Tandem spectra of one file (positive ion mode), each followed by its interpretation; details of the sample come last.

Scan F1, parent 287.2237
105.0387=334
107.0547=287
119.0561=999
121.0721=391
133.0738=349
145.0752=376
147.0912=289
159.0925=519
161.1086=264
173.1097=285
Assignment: Small ions: 147.0912 C9H11N2+. RT = 6.1 min

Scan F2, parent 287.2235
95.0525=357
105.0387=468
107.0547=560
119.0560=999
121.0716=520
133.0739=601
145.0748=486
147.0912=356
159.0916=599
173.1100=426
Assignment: Small ions: 159.0916 C10H11N2+, 147.0912 C9H11N2+. RT = 6.2 min

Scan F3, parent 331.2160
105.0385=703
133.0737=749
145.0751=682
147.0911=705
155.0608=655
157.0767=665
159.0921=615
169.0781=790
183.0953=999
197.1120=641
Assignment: Small ions: 159.0921 C10H11N2+, 155.0608 C10H7N2+, 147.0911 C9H11N2+. RT = 6.2 min

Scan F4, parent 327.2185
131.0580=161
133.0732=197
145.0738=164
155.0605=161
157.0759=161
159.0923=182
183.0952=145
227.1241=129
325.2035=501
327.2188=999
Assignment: Small ions: 157.0759 C10H9N2+. RT = 6.2 min

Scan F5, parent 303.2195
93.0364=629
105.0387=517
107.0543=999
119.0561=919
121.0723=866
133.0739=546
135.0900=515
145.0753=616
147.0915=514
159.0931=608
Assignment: Small ions: 147.0915 C9H11N2+. RT = 6.2 min

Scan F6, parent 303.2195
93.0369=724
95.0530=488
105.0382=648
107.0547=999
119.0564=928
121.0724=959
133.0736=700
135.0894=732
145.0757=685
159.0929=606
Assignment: Small ions: 145.0757 C9H9N2+. RT = 6.3 min

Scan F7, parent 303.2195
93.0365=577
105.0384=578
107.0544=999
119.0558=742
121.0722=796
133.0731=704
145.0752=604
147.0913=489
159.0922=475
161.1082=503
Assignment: Small ions: 159.0922 C10H11N2+. RT = 6.3 min

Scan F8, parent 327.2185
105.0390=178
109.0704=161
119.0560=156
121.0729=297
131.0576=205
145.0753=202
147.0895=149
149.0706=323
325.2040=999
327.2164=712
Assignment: Unknown. RT = 6.3 min

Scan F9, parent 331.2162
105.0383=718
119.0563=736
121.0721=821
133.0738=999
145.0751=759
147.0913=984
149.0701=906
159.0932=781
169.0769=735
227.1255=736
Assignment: Small ions: 147.0913 C9H11N2+. RT = 6.3 min

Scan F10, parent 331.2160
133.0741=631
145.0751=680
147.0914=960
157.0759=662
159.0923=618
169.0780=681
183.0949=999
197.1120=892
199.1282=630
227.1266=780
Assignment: Small ions: 157.0759 C10H9N2+, 147.0914 C9H11N2+. RT = 6.4 min

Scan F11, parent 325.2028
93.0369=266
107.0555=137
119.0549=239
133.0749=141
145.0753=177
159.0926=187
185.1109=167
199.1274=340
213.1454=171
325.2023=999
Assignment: No annotation. RT = 6.4 min

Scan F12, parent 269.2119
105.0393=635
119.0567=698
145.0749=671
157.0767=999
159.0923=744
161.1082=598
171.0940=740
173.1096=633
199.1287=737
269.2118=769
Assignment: No confident match or formula. RT = 6.4 min

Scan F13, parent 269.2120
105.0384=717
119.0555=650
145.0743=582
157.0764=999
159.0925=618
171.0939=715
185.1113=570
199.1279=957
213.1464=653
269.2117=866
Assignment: Unknown. RT = 6.4 min

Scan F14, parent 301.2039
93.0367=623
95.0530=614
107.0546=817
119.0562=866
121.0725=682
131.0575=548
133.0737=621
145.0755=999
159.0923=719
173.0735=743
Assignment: No annotation. RT = 6.5 min

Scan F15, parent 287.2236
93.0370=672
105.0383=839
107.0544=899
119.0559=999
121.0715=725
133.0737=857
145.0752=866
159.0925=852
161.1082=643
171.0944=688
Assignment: Not annotated. RT = 6.5 min

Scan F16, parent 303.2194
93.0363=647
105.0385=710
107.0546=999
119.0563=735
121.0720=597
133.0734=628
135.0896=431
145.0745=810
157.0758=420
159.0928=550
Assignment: Small ions: 157.0758 C10H9N2+. RT = 6.5 min

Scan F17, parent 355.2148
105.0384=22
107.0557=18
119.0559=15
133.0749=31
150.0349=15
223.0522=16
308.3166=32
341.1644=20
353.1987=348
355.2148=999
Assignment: Best ion formula, uncertain: C23H28N2Na+. A better scan would help confirm this. RT = 6.5 min

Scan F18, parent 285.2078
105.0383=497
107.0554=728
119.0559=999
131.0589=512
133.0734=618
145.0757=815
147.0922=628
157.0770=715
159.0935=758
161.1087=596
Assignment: Small ions: 147.0922 C9H11N2+, 145.0757 C9H9N2+. RT = 6.5 min

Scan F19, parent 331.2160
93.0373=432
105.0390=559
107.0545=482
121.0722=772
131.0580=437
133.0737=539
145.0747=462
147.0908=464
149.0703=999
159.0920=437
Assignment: Small ions: 159.0920 C10H11N2+. RT = 6.5 min

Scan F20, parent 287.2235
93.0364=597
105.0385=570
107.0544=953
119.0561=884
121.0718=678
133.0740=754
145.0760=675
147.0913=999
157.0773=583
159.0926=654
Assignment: Small ions: 147.0913 C9H11N2+, 145.0760 C9H9N2+. RT = 6.5 min

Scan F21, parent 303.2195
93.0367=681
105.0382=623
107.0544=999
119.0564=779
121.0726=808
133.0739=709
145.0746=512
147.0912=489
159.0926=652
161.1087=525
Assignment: No annotation. RT = 6.6 min

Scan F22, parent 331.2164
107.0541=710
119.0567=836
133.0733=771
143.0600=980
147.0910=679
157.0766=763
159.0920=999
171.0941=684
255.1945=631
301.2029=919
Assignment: Small ions: 159.0920 C10H11N2+, 157.0766 C10H9N2+, 143.0600 C9H7N2+. RT = 6.6 min

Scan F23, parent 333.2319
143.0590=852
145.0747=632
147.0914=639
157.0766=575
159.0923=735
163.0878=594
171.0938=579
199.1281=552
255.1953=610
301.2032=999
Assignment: Small ions: 157.0766 C10H9N2+, 147.0914 C9H11N2+. RT = 6.6 min

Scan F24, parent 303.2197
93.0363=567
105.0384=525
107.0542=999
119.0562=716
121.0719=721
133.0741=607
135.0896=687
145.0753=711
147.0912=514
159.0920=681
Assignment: Small ions: 159.0920 C10H11N2+. RT = 6.6 min

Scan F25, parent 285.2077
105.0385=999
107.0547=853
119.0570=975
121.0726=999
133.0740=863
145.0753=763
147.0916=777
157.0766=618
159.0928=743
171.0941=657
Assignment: Small ions: 157.0766 C10H9N2+, 147.0916 C9H11N2+. RT = 6.6 min

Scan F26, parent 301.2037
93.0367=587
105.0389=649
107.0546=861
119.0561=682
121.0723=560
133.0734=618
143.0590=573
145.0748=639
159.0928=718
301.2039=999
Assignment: Unknown. RT = 6.6 min

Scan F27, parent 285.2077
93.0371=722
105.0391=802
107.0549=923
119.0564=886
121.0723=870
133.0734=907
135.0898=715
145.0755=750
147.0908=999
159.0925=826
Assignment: Small ions: 145.0755 C9H9N2+. RT = 6.6 min

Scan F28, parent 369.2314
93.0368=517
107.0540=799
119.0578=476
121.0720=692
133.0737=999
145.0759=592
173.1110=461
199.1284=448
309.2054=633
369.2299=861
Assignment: Small ions: 145.0759 C9H9N2+. RT = 6.7 min

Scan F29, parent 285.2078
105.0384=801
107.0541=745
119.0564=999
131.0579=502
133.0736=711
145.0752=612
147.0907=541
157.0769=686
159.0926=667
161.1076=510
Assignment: Small ions: 161.1076 C10H13N2+. RT = 6.7 min

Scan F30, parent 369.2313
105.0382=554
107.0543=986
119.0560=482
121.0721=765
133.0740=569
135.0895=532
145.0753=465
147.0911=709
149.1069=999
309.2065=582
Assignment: Small ions: 149.1069 C9H13N2+, 147.0911 C9H11N2+. RT = 6.7 min

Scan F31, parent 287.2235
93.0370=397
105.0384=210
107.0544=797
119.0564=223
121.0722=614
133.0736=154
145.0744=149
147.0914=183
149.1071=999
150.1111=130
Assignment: Small ions: 149.1071 C9H13N2+, 147.0914 C9H11N2+. RT = 6.7 min

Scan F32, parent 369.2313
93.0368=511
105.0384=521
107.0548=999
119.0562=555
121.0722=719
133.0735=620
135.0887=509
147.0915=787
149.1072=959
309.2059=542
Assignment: Small ions: 149.1072 C9H13N2+, 147.0915 C9H11N2+. RT = 6.7 min

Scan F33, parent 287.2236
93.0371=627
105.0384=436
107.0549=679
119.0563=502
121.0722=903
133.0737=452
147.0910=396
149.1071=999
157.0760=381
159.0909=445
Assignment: Small ions: 157.0760 C10H9N2+, 149.1071 C9H13N2+. RT = 6.7 min

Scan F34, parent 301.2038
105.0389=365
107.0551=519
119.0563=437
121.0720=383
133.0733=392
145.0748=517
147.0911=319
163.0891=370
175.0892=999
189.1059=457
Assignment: Unassigned. RT = 6.8 min

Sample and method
Organism or sample type: Sarcophyton glaucum
MS platform: maXis
Strain: S. glaucum clade F
Latitude and longitude as deposited: 7.54 N, 134.47 E
Method: C18 reverse phase, ESI positive, maXis
Extract: dichloromethane-methanol (1:1)
Material: soft coral crude extract
Setting: West Channel
Study: Sarcophyton coral samples from Palau
Accession: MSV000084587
